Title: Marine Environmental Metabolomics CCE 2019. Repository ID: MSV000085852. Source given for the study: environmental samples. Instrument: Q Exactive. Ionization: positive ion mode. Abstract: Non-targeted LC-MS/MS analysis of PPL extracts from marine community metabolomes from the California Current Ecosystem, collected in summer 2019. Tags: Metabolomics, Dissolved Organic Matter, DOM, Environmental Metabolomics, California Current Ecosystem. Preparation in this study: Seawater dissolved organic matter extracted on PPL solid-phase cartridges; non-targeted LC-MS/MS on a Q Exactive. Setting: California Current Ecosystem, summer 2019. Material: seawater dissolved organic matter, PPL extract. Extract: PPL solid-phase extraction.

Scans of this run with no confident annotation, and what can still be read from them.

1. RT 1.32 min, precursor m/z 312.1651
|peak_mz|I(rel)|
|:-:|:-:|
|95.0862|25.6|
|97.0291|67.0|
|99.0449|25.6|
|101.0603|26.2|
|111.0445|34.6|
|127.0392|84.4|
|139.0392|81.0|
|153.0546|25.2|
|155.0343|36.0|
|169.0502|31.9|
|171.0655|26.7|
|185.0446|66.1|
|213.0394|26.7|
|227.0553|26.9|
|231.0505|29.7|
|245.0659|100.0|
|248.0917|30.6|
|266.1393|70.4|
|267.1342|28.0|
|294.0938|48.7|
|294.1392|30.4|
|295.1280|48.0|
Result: Tentative composition C12H26NO8+. This ion alone may not settle the call. Confidence 0.78.
Annotated peaks: 171.0655 C8H11O4+; 169.0502 C8H9O4+; 155.0343 C7H7O4+; 153.0546 C8H9O3+; 139.0392 C7H7O3+; 127.0392 C6H7O3+; 111.0445 C6H7O2+; 101.0603 C5H9O2+; 99.0449 C5H7O2+; 97.0291 C5H5O2+; 95.0862 C7H11+

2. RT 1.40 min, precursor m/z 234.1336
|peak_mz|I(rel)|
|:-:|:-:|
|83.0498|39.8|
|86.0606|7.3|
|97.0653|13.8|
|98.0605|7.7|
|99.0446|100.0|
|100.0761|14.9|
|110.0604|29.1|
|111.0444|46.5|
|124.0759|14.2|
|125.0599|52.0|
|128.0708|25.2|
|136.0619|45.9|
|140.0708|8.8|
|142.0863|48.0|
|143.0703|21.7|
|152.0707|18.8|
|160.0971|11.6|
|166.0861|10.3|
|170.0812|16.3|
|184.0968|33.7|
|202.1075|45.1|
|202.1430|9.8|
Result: Tentatively N-(4-hydroxy-2,5-dimethoxy-6-methyloxan-3-yl)acetamide, COC1OC(C)C(OC)C(O)C1NC(C)=O or a related isomer (C10H19NO5, [M+H]+). Likely class: Organooxygen compounds. Confidence 0.51.
Annotated peaks: 202.1075 C9H16NO4+ (CH4O lost); 184.0968 C9H14NO3+ (CH6O2 lost); 170.0812 C8H12NO3+ (C2H8O2 lost); 166.0861 C9H12NO2+ (CH8O3 lost); 160.0971 C7H14NO3+ (C3H6O2 lost); 152.0707 C8H10NO2+ (C2H10O3 lost); 143.0703 C7H11O3+ (C3H9NO2 lost); 142.0863 C7H12NO2+ (C3H8O3 lost); 140.0708 C7H10NO2+ (C3H10O3 lost); 128.0708 C6H10NO2+; 125.0599 C7H9O2+; 124.0759 C7H10NO+; 111.0444 C6H7O2+; 110.0604 C6H8NO+; 100.0761 C5H10NO+; 99.0446 C5H7O2+; 98.0605 C5H8NO+; 97.0653 C6H9O+; 86.0606 C4H8NO+; 83.0498 C5H7O+

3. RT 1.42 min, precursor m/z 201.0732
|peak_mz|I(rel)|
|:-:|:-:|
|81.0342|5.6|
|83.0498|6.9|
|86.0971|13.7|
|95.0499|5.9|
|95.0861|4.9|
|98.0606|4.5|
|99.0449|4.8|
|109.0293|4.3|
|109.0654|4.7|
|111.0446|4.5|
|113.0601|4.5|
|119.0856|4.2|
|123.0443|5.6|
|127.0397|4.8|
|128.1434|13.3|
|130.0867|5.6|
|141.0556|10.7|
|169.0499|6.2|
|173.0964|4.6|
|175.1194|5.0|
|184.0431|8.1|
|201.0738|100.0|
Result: Fragments with one fitting formula: 127.0397 C6H7O3+.

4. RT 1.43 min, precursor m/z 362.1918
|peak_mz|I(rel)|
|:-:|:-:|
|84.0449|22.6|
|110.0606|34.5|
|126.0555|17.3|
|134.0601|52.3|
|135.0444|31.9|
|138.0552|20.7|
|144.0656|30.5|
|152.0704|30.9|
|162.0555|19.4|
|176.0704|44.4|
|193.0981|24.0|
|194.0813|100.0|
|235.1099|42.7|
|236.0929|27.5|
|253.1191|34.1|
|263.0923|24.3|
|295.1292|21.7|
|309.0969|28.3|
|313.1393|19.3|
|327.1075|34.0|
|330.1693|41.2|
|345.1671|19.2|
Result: Neutral losses: NH3 to 345.1671. Fragments with one fitting formula: 144.0656 C6H10NO3+, 138.0552 C7H8NO2+, 126.0555 C6H8NO2+, 110.0606 C6H8NO+, 84.0449 C4H6NO+. Commonly read as 84.0449 (glutamate or glutamine fragment), though other structures fit.

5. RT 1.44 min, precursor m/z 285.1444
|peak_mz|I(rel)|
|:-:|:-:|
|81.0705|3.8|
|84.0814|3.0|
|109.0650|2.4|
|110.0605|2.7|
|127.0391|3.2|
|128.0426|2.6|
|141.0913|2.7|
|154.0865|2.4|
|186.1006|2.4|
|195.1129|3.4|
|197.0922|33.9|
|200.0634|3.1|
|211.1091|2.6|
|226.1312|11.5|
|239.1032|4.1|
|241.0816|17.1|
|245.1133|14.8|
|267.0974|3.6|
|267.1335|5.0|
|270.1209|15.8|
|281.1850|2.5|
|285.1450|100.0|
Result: C13H21N2O5+; most likely C13H20N2O5 as [M+H]+. No structure assigned. Likely class: Carboxylic acids and derivatives. Confidence 0.85.
Annotated peaks: 285.1450 precursor; 270.1209 C12H18N2O5+•; 245.1133 C10H17N2O5+ (C3H4 lost); 241.0816 C10H13N2O5+ (C3H8 lost); 239.1032 C11H15N2O4+ (C2H6O lost); 226.1312 C11H18N2O3+•; 211.1091 C10H15N2O3+ (C3H6O2 lost); 197.0922 C9H13N2O3+ (C4H8O2 lost); 195.1129 C10H15N2O2+ (C3H6O3 lost); 154.0865 C8H12NO2+; 141.0913 C8H13O2+; 127.0391 C6H7O3+; 110.0605 C6H8NO+; 109.0650 C7H9O+; 84.0814 C5H10N+; 81.0705 C6H9+
Candidates for C13H20N2O5 [M+H]+, with the chance of each: Palythene, CC=CNC1=C(OC)C(=NCC(=O)O)CC(O)(CO)C1: 0.47; something else: 0.53

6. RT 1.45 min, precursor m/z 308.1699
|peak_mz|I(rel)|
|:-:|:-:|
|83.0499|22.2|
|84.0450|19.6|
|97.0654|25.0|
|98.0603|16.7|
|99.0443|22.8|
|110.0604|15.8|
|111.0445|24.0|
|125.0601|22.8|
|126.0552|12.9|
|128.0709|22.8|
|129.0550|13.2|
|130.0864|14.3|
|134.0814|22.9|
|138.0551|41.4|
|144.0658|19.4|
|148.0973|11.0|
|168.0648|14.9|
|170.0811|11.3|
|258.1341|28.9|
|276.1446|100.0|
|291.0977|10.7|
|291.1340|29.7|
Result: C13H26NO7+; most likely C13H25NO7 as [M+H]+. No structure assigned. A better scan would help confirm this. Confidence 0.76.
Annotated peaks: 276.1446 C12H22NO6+ (CH4O lost); 258.1341 C12H20NO5+ (CH6O2 lost); 148.0973 C6H14NO3+; 144.0658 C6H10NO3+; 138.0551 C7H8NO2+; 134.0814 C5H12NO3+; 130.0864 C6H12NO2+; 129.0550 C6H9O3+; 128.0709 C6H10NO2+; 126.0552 C6H8NO2+; 125.0601 C7H9O2+; 111.0445 C6H7O2+; 110.0604 C6H8NO+; 99.0443 C5H7O2+; 98.0603 C5H8NO+; 97.0654 C6H9O+; 84.0450 C4H6NO+; 83.0499 C5H7O+

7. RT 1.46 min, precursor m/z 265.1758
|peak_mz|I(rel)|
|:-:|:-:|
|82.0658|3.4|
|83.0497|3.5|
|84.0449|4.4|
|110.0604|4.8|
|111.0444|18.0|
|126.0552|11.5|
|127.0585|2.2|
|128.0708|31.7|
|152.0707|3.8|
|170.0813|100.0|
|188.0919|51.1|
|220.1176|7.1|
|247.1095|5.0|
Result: C11H25N2O5+; most likely C11H21NO5 as [M+NH4]+. No structure assigned. Confidence 0.84.
Annotated peaks: 220.1176 C9H18NO5+ (C2H7N lost); 188.0919 C8H14NO4+ (C3H11NO lost); 170.0813 C8H12NO3+ (C3H13NO2 lost); 128.0708 C6H10NO2+; 126.0552 C6H8NO2+; 111.0444 C6H7O2+; 110.0604 C6H8NO+; 84.0449 C4H6NO+

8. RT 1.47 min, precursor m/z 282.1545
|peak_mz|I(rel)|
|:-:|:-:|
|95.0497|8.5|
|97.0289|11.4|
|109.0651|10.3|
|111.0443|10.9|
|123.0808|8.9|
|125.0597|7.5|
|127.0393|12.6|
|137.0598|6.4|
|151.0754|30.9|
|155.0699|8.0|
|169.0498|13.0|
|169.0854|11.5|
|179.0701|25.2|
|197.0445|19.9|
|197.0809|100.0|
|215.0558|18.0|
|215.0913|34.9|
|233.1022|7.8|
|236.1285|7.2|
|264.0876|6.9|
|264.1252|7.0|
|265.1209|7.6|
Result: Tentative composition C11H24NO7+. Confidence 0.76.
Annotated peaks: 233.1022 C10H17O6+ (CH7NO lost); 215.0913 C10H15O5+ (CH9NO2 lost); 197.0809 C10H13O4+ (CH11NO3 lost); 179.0701 C10H11O3+; 169.0854 C9H13O3+; 169.0498 C8H9O4+; 155.0699 C8H11O3+; 151.0754 C9H11O2+; 137.0598 C8H9O2+; 127.0393 C6H7O3+; 125.0597 C7H9O2+; 123.0808 C8H11O+; 111.0443 C6H7O2+; 109.0651 C7H9O+; 97.0289 C5H5O2+; 95.0497 C6H7O+
